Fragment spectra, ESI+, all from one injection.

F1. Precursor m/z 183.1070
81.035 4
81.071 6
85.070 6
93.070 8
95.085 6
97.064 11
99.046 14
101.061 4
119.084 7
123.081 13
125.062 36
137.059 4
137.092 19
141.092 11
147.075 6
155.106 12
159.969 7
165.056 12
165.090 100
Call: No confident match or formula. RT 1.3 min.

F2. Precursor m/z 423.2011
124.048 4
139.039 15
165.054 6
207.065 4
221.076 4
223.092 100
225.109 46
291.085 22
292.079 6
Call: Ion formula probably C20H32NaO8+. A better scan would help confirm this. RT 1.3 min.

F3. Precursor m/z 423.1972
139.035 7
166.055 5
189.089 4
215.064 6
223.094 100 C10H16NaO4+
224.097 5
225.107 18
241.109 4
268.062 5
276.993 7
291.088 20
Call: Ion formula probably C20H32NaO8+. A better scan would help confirm this. RT 1.4 min.

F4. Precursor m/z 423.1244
123.042 23 C5H8NaO2+
123.079 6 C8H11O+
139.037 43
161.056 7 C8H10NaO2+
165.057 15
169.048 6 C6H10NaO4+
181.047 7 C7H10NaO4+
182.984 5
197.084 9
223.093 100 C10H16NaO4+
225.109 40 C10H18NaO4+
254.064 7
256.010 8
278.058 10
289.095 6
291.086 96 C15H15O6+
292.090 26
293.106 7
298.091 5
351.048 6
354.980 7
420.223 5
Call: Ion formula probably C18H24NaO10+. A better scan would help confirm this. RT 1.5 min.

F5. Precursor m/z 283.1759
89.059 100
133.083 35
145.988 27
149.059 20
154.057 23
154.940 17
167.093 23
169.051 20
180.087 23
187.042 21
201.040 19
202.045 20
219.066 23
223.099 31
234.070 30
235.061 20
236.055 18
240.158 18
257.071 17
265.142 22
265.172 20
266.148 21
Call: The ion is C12H27O7+. A better scan would help confirm this. RT 1.6 min.

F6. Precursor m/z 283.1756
89.060 68 C4H9O2+
90.060 10
91.077 9
113.078 9
133.085 100 C6H13O3+
140.950 9
146.061 9
177.112 8 C8H17O4+
179.074 9
181.114 8
185.083 17
196.129 9
205.127 14
205.197 10
217.071 12
221.068 9
227.018 9
234.077 9
239.135 12
264.094 9
267.137 11
267.269 10
Call: Tentatively Hexaethylene glycol, OCCOCCOCCOCCOCCOCCO (C12H26O7, [M+H]+). Class: Organooxygen compounds. RT 1.7 min.
Chance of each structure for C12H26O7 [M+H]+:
Hexaethylene glycol, OCCOCCOCCOCCOCCOCCO, p=0.58
something else, p=0.42

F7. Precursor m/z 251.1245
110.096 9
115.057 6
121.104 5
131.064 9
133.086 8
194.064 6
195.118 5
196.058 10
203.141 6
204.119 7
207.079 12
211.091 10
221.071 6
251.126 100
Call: Ion formula probably C12H20NaO4+. A better scan would help confirm this. RT 1.7 min.

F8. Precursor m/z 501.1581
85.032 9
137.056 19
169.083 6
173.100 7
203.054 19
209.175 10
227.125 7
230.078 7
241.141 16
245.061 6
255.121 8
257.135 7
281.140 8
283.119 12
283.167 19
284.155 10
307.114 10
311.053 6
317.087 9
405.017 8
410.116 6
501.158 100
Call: Ion formula probably C20H30NaO13+. A better scan would help confirm this. RT 1.8 min.

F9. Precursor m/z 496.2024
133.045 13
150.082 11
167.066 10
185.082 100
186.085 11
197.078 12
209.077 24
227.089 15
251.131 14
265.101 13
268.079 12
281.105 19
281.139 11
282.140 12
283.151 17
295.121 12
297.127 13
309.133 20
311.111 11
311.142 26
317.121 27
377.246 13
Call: The ion is C20H34NO13+. RT 1.9 min.

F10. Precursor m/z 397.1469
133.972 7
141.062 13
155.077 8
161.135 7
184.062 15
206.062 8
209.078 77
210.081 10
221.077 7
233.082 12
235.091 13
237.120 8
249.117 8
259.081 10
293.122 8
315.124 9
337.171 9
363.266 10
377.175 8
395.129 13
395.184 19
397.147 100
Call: Ion formula probably C17H26NaO9+. A better scan would help confirm this. RT 1.9 min.

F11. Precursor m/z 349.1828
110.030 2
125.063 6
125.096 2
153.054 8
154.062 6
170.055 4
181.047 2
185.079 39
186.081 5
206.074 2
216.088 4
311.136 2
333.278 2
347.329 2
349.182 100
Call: Ion formula probably C14H30NaO8+. Another ion of the same compound would help confirm this. RT 1.9 min.

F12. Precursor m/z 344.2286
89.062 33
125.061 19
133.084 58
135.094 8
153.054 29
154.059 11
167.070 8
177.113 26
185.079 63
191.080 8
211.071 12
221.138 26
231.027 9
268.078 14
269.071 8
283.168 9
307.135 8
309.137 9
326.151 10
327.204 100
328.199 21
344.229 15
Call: Ion formula probably C14H34NO8+. A better scan would help confirm this. RT 2.0 min.

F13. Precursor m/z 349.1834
125.060 1 C7H9O2+
153.054 3 C8H9O3+
154.061 1
170.058 1
185.081 20 C9H13O4+
186.085 5
211.069 1
223.052 1
349.182 100 C14H30NaO8+ precursor
Call: [M+Na]+ of C14H30O8; probably heptaethylene glycol, OCCOCCOCCOCCOCCOCCOCCO or a near isomer. Another ion of the same compound would help confirm this. RT 2.0 min.

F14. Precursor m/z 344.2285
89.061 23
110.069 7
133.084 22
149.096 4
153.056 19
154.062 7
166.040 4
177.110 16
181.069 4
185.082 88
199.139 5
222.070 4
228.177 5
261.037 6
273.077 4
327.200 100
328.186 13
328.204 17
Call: Ion formula probably C14H34NO8+. A better scan would help confirm this. RT 2.0 min.

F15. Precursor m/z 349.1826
125.058 1
153.055 3 C8H9O3+
154.062 2
185.081 22 C9H13O4+
186.085 3
293.126 1
349.182 100 C14H30NaO8+ precursor
Call: Tentatively heptaethylene glycol, OCCOCCOCCOCCOCCOCCOCCO (C14H30O8, [M+Na]+). Another ion of the same compound would help confirm this. RT 2.0 min.
